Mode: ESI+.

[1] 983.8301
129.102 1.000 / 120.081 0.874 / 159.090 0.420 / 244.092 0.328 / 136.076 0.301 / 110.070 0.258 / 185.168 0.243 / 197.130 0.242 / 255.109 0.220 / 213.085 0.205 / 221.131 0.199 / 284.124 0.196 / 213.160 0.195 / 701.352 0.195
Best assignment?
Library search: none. No confident formula. Low-mass fragments fit 136.076 C8H10NO+. Commonly read as 136.076 (tyrosine immonium), though other structures fit. tR 7.1 min.

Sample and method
Source: Homo sapiens
Mass spectrometer: maXis
Run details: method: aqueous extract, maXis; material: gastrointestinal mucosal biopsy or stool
Title: Human dataset
